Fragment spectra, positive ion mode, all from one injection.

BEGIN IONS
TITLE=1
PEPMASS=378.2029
215.1394 100 C10H19N2O3+
136.0756 52 C8H10NO+
272.1334 12
216.1422 10
130.0494 7 C5H8NO3+
70.0658 6 C4H8N+
315.1802 5
119.0500 5 C8H7O+
137.0785 5
233.1309 5
91.0552 5 C7H7+
375.1821 4
169.1318 4
147.0405 3
END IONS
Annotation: [M+H]+ of C19H27N3O5; a weak lead is Tyr-Pro-Val, CC(C)C(NC(=O)C1CCCN1C(=O)C(N)Cc1ccc(O)cc1)C(=O)O or something close to it. Class: Carboxylic acids and derivatives. Estimated probability 0.63. Eluted at 173 s.
Ranked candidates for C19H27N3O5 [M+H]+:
  Tyr-Pro-Val, CC(C)C(NC(=O)C1CCCN1C(=O)C(N)Cc1ccc(O)cc1)C(=O)O: 0.63
  none of these: 0.37

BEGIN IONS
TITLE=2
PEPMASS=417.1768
159.0916 100 C10H11N2+
303.0969 79 C15H15N2O5+
125.0716 47 C6H9N2O+
256.1453 40 C15H18N3O+
144.0810 18 C10H10N+
304.0979 17
170.0605 16 C11H8NO+
132.0782 15
70.0661 13 C4H8N+
130.0657 12 C9H8N+
284.1386 12 C16H18N3O2+
320.1227 8 C15H18N3O5+ loss of C5H7NO
417.1753 8 C20H25N4O6+ (precursor)
126.0740 8
END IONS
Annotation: Likely O=C(O)CC(NC(=O)C(Cc1c[nH]c2ccccc12)NC(=O)C1CCCN1)C(=O)O or a close isomer (C20H24N4O6, [M+H]+). Estimated probability 0.75. Eluted at 105 s.
Ranked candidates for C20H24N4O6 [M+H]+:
  O=C(O)CC(NC(=O)C(Cc1c[nH]c2ccccc12)NC(=O)C1CCCN1)C(=O)O: 0.75
  none of these: 0.25

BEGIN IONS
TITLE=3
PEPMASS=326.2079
120.0803 100 C8H10N+
183.1494 38 C10H19N2O+
165.0540 13 C9H9O3+
116.0704 10 C5H10NO2+
70.0661 8 C4H8N+
136.0748 8 C8H10NO+
121.0852 6
229.1522 6 C11H21N2O3+ loss of C5H7NO
103.0546 5 C8H7+
182.0810 4
121.0605 3
END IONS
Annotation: Ion formula probably C16H28N3O4+. This spectrum alone may not be enough to confirm it. Estimated probability 0.61. Eluted at 151 s.

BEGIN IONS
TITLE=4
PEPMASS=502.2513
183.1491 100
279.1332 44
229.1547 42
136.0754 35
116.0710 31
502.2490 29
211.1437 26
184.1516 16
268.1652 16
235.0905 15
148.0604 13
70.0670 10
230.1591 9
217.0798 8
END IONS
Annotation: Low-mass fragments fit 116.0710 C5H10NO2+. Eluted at 40 s.

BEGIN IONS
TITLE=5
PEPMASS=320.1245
159.0914 100 C10H11N2+
144.0803 38 C10H10N+
132.0807 36 C9H10N+
170.0607 22 C11H8NO+
130.0655 16 C9H8N+
303.0986 8 C15H15N2O5+ loss of NH3
142.0643 7 C10H8N+
160.0934 6
145.0844 5
261.0864 4
END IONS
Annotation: [M+H]+ of C15H17N3O5; a weak lead is Tryptophyl-Aspartate, NC(Cc1c[nH]c2ccccc12)C(=O)NC(CC(=O)O)C(=O)O or something close to it. Class: Carboxylic acids and derivatives. Estimated probability 0.70. Eluted at 46 s.
Ranked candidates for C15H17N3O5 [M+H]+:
  Tryptophyl-Aspartate, NC(Cc1c[nH]c2ccccc12)C(=O)NC(CC(=O)O)C(=O)O: 0.70
  none of these: 0.30

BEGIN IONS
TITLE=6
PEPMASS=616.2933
325.1876 100
308.1617 73
616.2956 71 C25H42N7O11+ (precursor)
540.0076 55
266.1487 36
212.1020 34 C9H14N3O3+
502.2510 34
183.1476 33
365.1826 33
307.1741 24
382.2079 23
184.1092 21
477.9903 20
558.0150 20
END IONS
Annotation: Ion C25H42N7O11+, likely [M+H]+ of C25H41N7O11; structure open. Class: Polypeptides. Estimated probability 0.88. Eluted at 74 s.
Ranked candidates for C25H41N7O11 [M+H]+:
  CCC(C)C(NC(=O)C1CCCN1C(=O)C(N)CC(N)=O)C(=O)NCC(=O)NC(C(=O)NC(CC(=O)O)C(=O)O)C(C)O (in silico): 0.08
  CC(C)CC(NC(=O)C1CCCN1C(=O)C(N)CC(N)=O)C(=O)NCC(=O)NC(CO)C(=O)NC(CCC(=O)O)C(=O)O (in silico): 0.06
  none of these: 0.86

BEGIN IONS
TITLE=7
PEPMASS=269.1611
121.0646 100 C8H9O+
110.0713 65 C5H8N3+
138.0913 15 C8H12NO+
122.0686 8
93.0454 5 C5H5N2+
136.0613 4
178.1340 4
83.0611 3
103.0536 3
END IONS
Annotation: Ion formula probably C12H21N4O3+. Estimated probability 0.56. Eluted at 20 s.

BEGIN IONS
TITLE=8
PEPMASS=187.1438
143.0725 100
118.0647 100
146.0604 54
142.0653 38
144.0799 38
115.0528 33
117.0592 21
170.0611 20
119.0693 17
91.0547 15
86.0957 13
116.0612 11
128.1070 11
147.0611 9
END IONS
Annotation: Ion C9H19N2O2+, likely [M+H]+ of C9H18N2O2; structure open. Some main peaks are unassigned, so the spectrum may be mixed. Eluted at 52 s.

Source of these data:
Source given for the study: food metagenome
Acquired on: maXis
Material: food
Extract: ethanol-water
Method: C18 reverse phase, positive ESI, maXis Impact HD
Data set: GFOP - Food - Plate1-26;28
Tags: Food, Global FoodOmics, GFOP, Beverage
Repository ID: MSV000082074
